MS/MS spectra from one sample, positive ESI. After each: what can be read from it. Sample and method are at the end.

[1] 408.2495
**large [over 33%]** 287.197 [C14H27N2O4+ (loss of C7H7NO)]; 199.181 [C11H23N2O+]; 128.107 [C7H14NO+]
**medium [8 to 33%]** 323.197 [C17H27N2O4+ (loss of C4H7NO)]; 295.165 [C15H23N2O4+ (loss of C6H11NO)]; 288.200; 245.186 [C12H25N2O3+ (loss of C9H9NO2)]; 233.165 [C14H21N2O+ (loss of C7H13NO4)]; 227.176 [C12H23N2O2+ (loss of C9H11NO3)]; 200.128 [C10H18NO3+]; 182.081 [C9H12NO3+]; 136.076; 120.081
**small [up to 8%]** 241.191 [C13H25N2O2+ (loss of C8H9NO3)]; 200.184; 182.118 [C10H16NO2+]; 165.055 [C9H9O3+]; 129.110
Which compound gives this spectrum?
Likely formula C21H33N3O5 ([M+H]+, ion C21H34N3O5+). This scan alone may not settle the call. (p = 0.76). Eluted at 198 s.
Candidates for C21H33N3O5 [M+H]+, with the chance of each: Ile-Leu-Tyr, CCC(C)C(N)C(=O)NC(CC(C)C)C(=O)NC(Cc1ccc(O)cc1)C(=O)O: 0.15 | Leu-Leu-Tyr, CC(C)CC(N)C(=O)NC(CC(C)C)C(=O)NC(Cc1ccc(O)cc1)C(=O)O: 0.08 | Leu-Ile-Tyr, CCC(C)C(NC(=O)C(N)CC(C)C)C(=O)NC(Cc1ccc(O)cc1)C(=O)O: 0.06 | Ile-Ile-Tyr, CCC(C)C(N)C(=O)NC(C(=O)NC(Cc1ccc(O)cc1)C(=O)O)C(C)CC: 0.05 | none of these: 0.66

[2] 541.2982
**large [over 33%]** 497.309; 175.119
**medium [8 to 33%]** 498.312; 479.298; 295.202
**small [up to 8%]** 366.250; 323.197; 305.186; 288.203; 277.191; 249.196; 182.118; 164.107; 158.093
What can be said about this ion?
Precursor loses CO2 to 497.309. Low-mass fragments fit 158.093 C6H12N3O2+. Formula candidates: C24H41N6O8+ (score 0.12, explains 92%). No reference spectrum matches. Eluted at 198 s.

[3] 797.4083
**large [over 33%]** 521.261 [C25H37N4O8+]; 358.198 [C16H28N3O6+]; 340.187 [C16H26N3O5+]; 293.113 [C14H17N2O5+]; 211.144 [C11H19N2O2+]; 183.149 [C10H19N2O+]
**medium [8 to 33%]** 359.200; 311.124 [C14H19N2O6+]; 291.170 [C16H23N2O3+]; 277.155 [C15H21N2O3+]; 249.160 [C14H21N2O2+]; 243.134 [C11H19N2O4+]; 184.152; 136.076; 129.102; 120.081
**small [up to 8%]** 441.221; 223.145 [C12H19N2O2+]
What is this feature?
Likely formula C40H56N6O11 ([M+H]+, ion C40H57N6O11+). (p = 0.77). Eluted at 199 s.

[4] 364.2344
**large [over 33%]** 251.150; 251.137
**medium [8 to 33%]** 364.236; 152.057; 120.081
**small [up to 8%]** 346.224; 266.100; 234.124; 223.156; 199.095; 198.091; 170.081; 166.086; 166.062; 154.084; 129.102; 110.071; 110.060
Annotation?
Low-mass fragments fit 110.071 C5H8N3+. Formula candidates: C18H38NO2S2+ (score 0.16, explains 60%). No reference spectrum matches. Eluted at 199 s.

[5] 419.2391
**large [over 33%]** 242.139 [C12H20NO4+ (loss of C7H15NO4)]; 189.076 [C8H13O5+]
**medium [8 to 33%]** 256.155 [C13H22NO4+ (loss of C6H13NO4)]; 182.118 [C10H16NO2+]; 168.102 [C9H14NO2+]
**small [up to 8%]** 327.192 [C16H27N2O5+ (loss of C3H8O3)]; 302.160 [C14H24NO6+ (loss of C5H11NO2)]; 288.144 [C13H22NO6+ (loss of C6H13NO2)]; 281.186 [C15H25N2O3+ (loss of C4H10O5)]; 274.165; 260.150 [C12H22NO5+ (loss of C7H13NO3)]; 190.079; 115.039 [C5H7O3+]
Which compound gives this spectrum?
Best ion formula, uncertain: C19H35N2O8+. (p = 0.65). Eluted at 199 s.

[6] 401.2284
**large [over 33%]** 133.086 [C6H13O3+]
**medium [8 to 33%]** 311.160 [C15H23N2O5+ (loss of C4H10O2)]; 256.118 [C12H18NO5+ (loss of C7H15NO2)]; 243.134 [C11H19N2O4+ (loss of C8H14O3)]; 242.103 [C11H16NO5+ (loss of C8H17NO2)]; 177.112 [C8H17O4+]; 168.102 [C9H14NO2+]; 124.081; 103.039 [C4H7O3+]; 102.068
**small [up to 8%]** 325.177 [C16H25N2O5+ (loss of C3H8O2)]; 284.113 [C13H18NO6+ (loss of C6H15NO)]; 239.139 [C12H19N2O3+ (loss of C7H14O4)]; 187.060 [C8H11O5+]; 175.097 [C8H15O4+]; 155.099; 140.071 [C7H10NO2+]; 131.070 [C6H11O3+]
Which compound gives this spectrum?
Best ion formula, uncertain: C19H33N2O7+. This scan alone may not settle the call. (p = 0.66). Eluted at 200 s.

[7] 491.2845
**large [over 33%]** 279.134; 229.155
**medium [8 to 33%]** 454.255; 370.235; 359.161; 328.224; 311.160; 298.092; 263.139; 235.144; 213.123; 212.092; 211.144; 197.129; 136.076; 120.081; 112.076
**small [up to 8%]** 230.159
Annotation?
Low-mass fragments fit 112.076 C6H10NO+. No confident formula. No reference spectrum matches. Eluted at 200 s.

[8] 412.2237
**large [over 33%]** 267.149 [C17H19N2O+ (loss of C6H11NO3)]; 120.081
**medium [8 to 33%]** 265.155 [C14H21N2O3+ (loss of C9H9NO)]
**small [up to 8%]** 295.144 [C18H19N2O2+ (loss of C5H11NO2)]; 268.153; 121.084
Annotation?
[M+H]+ of C23H29N3O4; probably Phe-Phe-Val, CC(C)C(NC(=O)C(Cc1ccccc1)NC(=O)C(N)Cc1ccccc1)C(=O)O or a near isomer. Class: Carboxylic acids and derivatives. (p = 0.73). Eluted at 200 s.
Candidates for C23H29N3O4 [M+H]+, with the chance of each: Phe-Phe-Val, CC(C)C(NC(=O)C(Cc1ccccc1)NC(=O)C(N)Cc1ccccc1)C(=O)O: 0.73 | none of these: 0.27

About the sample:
Organism: Mitsuaria sp. PDC51
MS platform: Q Exactive
Material: culture supernatant
Method: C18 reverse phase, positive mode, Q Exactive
Medium: R2A
Strain: Mitsuaria sp. PDC51
Extract: methanol-water (1:1)
Title: Populus trees 153 microbial isolates
